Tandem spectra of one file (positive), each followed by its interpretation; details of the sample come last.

MsmsSpectrum(Spectrum="S1", ParentMz=513.2040, moz=np.array([157.0496,167.0730,173.1129,259.0894,261.1096,262.1066,267.1603,275.0863,276.0652,276.0949,441.1616,476.2585,511.1738,511.2559,511.2974,511.3225]), rel=np.array([3.1,4.5,3.0,7.2,100.0,10.7,12.1,55.6,3.2,8.7,3.2,3.2,3.3,5.0,3.9,3.0]), ann=["","","","","","","C15H23O4+","","","","","","","","",""])
-> C26H34NaO9+; most likely C26H34O9 as [M+Na]+. No structure assigned. A better scan would help confirm this. Confidence 0.78. RT = 4.2 min

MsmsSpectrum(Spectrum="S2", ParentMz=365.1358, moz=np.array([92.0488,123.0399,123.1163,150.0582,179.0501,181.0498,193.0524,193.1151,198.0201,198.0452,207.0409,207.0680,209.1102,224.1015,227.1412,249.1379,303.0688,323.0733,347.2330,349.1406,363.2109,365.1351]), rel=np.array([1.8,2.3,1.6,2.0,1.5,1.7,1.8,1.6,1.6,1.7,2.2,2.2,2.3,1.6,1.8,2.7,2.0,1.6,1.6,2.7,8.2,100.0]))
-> The ion is C20H22NaO5+. This ion alone may not settle the call. RT = 4.3 min

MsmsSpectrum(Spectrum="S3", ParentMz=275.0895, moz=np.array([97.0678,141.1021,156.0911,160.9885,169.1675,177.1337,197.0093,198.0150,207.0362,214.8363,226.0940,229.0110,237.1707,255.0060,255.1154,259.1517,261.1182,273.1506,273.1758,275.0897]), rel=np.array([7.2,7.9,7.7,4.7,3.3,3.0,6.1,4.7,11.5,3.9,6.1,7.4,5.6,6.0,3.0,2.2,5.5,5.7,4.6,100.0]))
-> The ion is C13H16NaO5+. This ion alone may not settle the call. RT = 4.3 min

MsmsSpectrum(Spectrum="S4", ParentMz=249.1465, moz=np.array([99.0823,108.8624,121.0658,124.0884,135.0819,137.0958,145.8495,166.1316,187.1134,188.0835,223.0860,231.1154,232.1152,237.1070,245.0870,249.1476]), rel=np.array([5.9,2.3,7.5,7.3,8.6,5.1,1.8,6.2,3.5,5.7,6.6,6.9,4.7,4.8,3.2,100.0]), ann=["C6H11O+","","C8H9O+","","C9H11O+","C9H13O+","","","C13H15O+ (C2H6O2 lost)","","","","","","","precursor"])
-> Ion formula probably C15H21O3+. A better scan would help confirm this. Confidence 0.79. RT = 4.3 min.
Structure candidates for C15H20O3 [M+H]+, most likely first: Bisabolangelone, CC(C)=CC=C1OC2CC(C)=CC(=O)C2C1(C)O (11%); Curcumadionol, CC(=O)CCc1ccc(C(C)(C)O)c(=O)cc1C (4%); something else (85%)

MsmsSpectrum(Spectrum="S5", ParentMz=331.1154, moz=np.array([123.0801,129.0954,141.0987,145.0124,145.0960,149.0599,150.0635,151.0331,163.0748,171.0684,215.1916,229.1423,253.0880,285.0238,293.2191,295.2192,297.2031,312.2545,313.2050,329.1841,329.2331,331.1140]), rel=np.array([2.3,2.4,3.2,2.5,2.4,28.0,2.3,2.0,2.6,2.4,2.1,2.1,2.1,2.0,3.1,2.7,2.6,2.7,2.5,3.1,5.4,100.0]), ann=["C8H11O+","","","C5H5O5+","","C9H9O2+","","","C10H11O2+","","","","C16H13O3+ (C2H6O3 lost)","","","","","","","","","precursor"])
-> C18H19O6+; most likely C18H18O6 as [M+H]+. No structure assigned. A better scan would help confirm this. Confidence 0.74. RT = 4.3 min

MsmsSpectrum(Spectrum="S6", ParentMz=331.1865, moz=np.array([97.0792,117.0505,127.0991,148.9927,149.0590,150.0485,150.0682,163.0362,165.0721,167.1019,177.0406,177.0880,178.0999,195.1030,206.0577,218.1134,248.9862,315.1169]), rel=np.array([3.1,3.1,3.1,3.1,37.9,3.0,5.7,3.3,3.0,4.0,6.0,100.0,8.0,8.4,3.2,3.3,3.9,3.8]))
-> Ion formula probably C20H27O4+. A better scan would help confirm this. Much of the strong signal is not assigned to this ion. RT = 4.3 min

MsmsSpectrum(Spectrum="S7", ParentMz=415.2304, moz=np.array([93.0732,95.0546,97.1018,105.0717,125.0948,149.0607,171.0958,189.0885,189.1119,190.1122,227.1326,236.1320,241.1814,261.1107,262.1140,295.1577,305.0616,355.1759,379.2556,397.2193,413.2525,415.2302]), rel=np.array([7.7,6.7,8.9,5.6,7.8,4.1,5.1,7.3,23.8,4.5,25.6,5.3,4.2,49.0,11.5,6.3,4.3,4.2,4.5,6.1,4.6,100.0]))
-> Ion formula probably C21H35O8+. This ion alone may not settle the call. RT = 4.3 min

MsmsSpectrum(Spectrum="S8", ParentMz=311.2211, moz=np.array([95.0873,99.0457,105.0697,145.0976,149.0608,151.0262,176.1563,179.1073,181.1203,191.1063,195.1399,201.0753,239.1098,258.1966,277.2140,292.1939,293.2120,294.1849,295.2125,309.1224,309.1671,311.2180]), rel=np.array([11.0,21.1,10.7,11.0,15.6,10.4,10.6,14.8,11.0,11.0,19.2,14.2,16.8,10.4,16.5,10.6,84.0,10.4,31.7,11.0,11.0,100.0]), ann=["C7H11+","C5H7O2+","C8H9+","","C9H9O2+","","","C11H15O2+","","","C12H19O2+","","","","","","C18H29O3+ (H2O lost)","","","","",""])
-> Ion formula probably C18H31O4+. Confidence 0.63. RT = 4.4 min

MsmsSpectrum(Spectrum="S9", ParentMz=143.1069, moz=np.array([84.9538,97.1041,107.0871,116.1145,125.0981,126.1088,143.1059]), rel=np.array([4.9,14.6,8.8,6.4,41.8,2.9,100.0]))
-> The ion is C8H15O2+. A better scan would help confirm this. RT = 4.5 min

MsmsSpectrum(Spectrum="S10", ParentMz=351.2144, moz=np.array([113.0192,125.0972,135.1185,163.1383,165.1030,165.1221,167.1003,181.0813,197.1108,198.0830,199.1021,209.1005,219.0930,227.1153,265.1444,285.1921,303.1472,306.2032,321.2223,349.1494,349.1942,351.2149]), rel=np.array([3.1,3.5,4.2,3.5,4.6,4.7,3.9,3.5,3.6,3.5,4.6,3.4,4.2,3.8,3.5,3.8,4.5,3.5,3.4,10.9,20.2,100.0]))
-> Ion formula probably C20H31O5+. A better scan would help confirm this. RT = 4.5 min

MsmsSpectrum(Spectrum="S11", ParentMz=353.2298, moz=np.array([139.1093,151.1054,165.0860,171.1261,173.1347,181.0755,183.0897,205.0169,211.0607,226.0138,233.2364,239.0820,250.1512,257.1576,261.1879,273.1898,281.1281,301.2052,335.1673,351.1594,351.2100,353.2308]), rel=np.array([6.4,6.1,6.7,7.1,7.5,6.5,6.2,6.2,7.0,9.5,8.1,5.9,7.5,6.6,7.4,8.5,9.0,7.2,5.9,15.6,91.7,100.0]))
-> Ion formula probably C20H33O5+. A better scan would help confirm this. RT = 4.5 min

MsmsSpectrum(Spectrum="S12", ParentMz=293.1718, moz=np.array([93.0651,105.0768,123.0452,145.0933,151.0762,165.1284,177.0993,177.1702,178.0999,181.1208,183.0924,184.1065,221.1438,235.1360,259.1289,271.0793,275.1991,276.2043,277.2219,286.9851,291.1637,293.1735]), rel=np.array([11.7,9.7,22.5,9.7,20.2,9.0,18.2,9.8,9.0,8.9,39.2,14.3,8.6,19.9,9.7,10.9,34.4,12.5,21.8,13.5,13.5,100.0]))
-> Ion formula probably C17H25O4+. A better scan would help confirm this. Much of the strong signal is not assigned to this ion. RT = 4.5 min

MsmsSpectrum(Spectrum="S13", ParentMz=332.1495, moz=np.array([91.0550,93.0717,105.0311,107.0637,139.0972,141.0372,143.0859,149.0585,163.1327,177.0305,177.1098,179.1425,183.0620,190.0584,205.0735,241.0799,245.0511,279.2254,295.1821,295.2228,313.1850,315.1395]), rel=np.array([7.4,8.2,11.5,5.7,6.5,6.2,6.6,100.0,6.2,14.5,6.7,5.5,5.8,5.5,6.2,6.4,5.4,5.8,8.6,5.9,9.0,6.9]), ann=["C7H7+","C7H9+","","","","","C11H11+","C9H9O2+","","","","C12H19O+","","","","","","","","","",""])
-> Ion formula probably C18H22NO5+. Confidence 0.55. RT = 4.5 min

MsmsSpectrum(Spectrum="S14", ParentMz=575.2237, moz=np.array([233.0831,261.1081,262.0992,335.1848,337.1042,338.1103,339.1127,365.1380,366.1425,573.3315]), rel=np.array([6.6,48.4,4.6,3.5,100.0,20.1,3.9,34.7,8.0,3.5]), ann=["C13H13O4+","C13H18NaO4+","","","","","","","",""])
-> Ion formula probably C31H36NaO9+. Confidence 0.60. RT = 4.6 min

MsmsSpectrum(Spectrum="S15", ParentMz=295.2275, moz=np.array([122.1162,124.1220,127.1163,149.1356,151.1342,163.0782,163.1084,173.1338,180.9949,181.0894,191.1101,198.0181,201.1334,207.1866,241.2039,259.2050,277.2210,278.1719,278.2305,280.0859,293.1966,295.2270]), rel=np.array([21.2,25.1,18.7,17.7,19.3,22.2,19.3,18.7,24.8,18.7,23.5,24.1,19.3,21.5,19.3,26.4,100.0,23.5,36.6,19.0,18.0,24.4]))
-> The ion is C18H31O3+. A better scan would help confirm this. Much of the strong signal is not assigned to this ion. RT = 4.6 min

MsmsSpectrum(Spectrum="S16", ParentMz=469.1466, moz=np.array([99.0444,123.0472,125.0596,130.1634,149.0624,195.1032,225.1152,233.0792,234.0785,247.0976,257.1183,259.0960,261.1088,262.1127,307.1455,337.1066,347.1096,451.2439,467.1983,467.2597,467.3063,469.1453]), rel=np.array([1.8,1.6,1.7,1.6,2.1,1.9,2.5,20.6,1.9,2.0,2.1,2.6,51.6,8.7,1.7,3.3,1.7,1.7,5.1,2.8,2.8,100.0]), ann=["","","","","","","","","","","C16H17O3+","","C13H18NaO4+","","","","","","","","","precursor"])
-> Ion formula probably C23H26NaO9+. This ion alone may not settle the call. Confidence 0.72. RT = 4.6 min

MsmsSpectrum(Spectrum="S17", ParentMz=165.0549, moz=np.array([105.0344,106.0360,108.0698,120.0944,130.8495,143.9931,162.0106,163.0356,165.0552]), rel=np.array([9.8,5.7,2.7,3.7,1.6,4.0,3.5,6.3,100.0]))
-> Ion formula probably C9H9O3+. A better scan would help confirm this. RT = 4.6 min

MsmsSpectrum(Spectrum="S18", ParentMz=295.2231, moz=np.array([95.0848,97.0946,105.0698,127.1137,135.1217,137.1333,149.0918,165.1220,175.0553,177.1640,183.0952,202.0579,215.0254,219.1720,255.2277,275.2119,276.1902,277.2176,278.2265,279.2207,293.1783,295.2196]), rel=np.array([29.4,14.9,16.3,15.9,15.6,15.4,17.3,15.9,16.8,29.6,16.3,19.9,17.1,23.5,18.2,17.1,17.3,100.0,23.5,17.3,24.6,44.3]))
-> The ion is C18H31O3+. A better scan would help confirm this. Much of the strong signal is not assigned to this ion. RT = 4.7 min

MsmsSpectrum(Spectrum="S19", ParentMz=331.1175, moz=np.array([93.0731,105.0335,113.0615,113.1328,121.0285,149.0170,149.0584,155.1408,165.0556,165.1301,166.0614,175.0378,177.0643,181.1585,185.1133,189.1142,258.0598,263.1701,285.1683,295.2000,295.2409,315.1232]), rel=np.array([6.6,15.7,8.9,8.0,8.0,8.0,98.5,7.0,100.0,9.8,20.4,8.8,6.5,10.6,6.6,11.0,7.2,8.1,8.0,16.1,24.7,12.4]), ann=["","C7H5O+","C6H9O2+","","C7H5O2+","","C9H9O2+","","C9H9O3+","","","C10H7O3+","","","","","","","","","",""])
-> Ion formula probably C18H19O6+. Confidence 0.59. RT = 4.7 min.
Structure candidates for C18H18O6 [M+H]+, most likely first: Veratril, COc1ccc(C(=O)C(=O)c2ccc(OC)c(OC)c2)cc1OC (10%); (4-methoxycarbonylphenyl)methyl 3,4-dimethoxybenzoate, COC(=O)c1ccc(COC(=O)c2ccc(OC)c(OC)c2)cc1 (7%); something else (83%)

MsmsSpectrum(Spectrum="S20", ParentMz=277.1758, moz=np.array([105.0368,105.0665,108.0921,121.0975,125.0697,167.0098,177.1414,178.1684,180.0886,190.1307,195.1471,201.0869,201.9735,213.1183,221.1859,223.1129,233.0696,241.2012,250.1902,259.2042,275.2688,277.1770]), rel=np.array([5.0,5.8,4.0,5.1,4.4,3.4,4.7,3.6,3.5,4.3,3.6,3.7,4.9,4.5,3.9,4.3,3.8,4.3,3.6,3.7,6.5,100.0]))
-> Ion formula probably C15H26NaO3+. A better scan would help confirm this. RT = 4.7 min

MsmsSpectrum(Spectrum="S21", ParentMz=163.0761, moz=np.array([93.0678,103.0538,105.0352,105.0653,106.0317,107.0552,146.0657,163.0770]), rel=np.array([5.3,3.2,42.6,3.4,4.7,2.6,5.7,100.0]), ann=["","C8H7+ (C2H4O2 lost)","C7H5O+ (C3H6O lost)","","","","","precursor"])
-> Ion formula probably C10H11O2+. Confidence 0.66. RT = 4.7 min.
Structure candidates for C10H10O2 [M+H]+, most likely first: Benzoylacetone, CC(=O)CC(=O)c1ccccc1 (44%); 2-methyl-4a,8a-dihydrochromen-4-one, CC1=CC(=O)C2C=CC=CC2O1 (5%); something else (51%)

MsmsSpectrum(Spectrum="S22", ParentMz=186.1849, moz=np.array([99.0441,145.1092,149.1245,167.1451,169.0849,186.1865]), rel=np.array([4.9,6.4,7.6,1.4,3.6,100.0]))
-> Ion formula probably C11H24NO+. RT = 4.8 min

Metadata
Organism: Homo sapiens
Mass spectrometer: maXis
Preparation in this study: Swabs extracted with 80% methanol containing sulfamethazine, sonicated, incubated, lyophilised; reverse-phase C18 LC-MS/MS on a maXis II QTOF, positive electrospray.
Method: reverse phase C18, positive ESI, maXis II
Extract: 80% methanol
Clinical group: deceased
Treatment: decomposition of donor body outdoors
Material: skin swab
Study: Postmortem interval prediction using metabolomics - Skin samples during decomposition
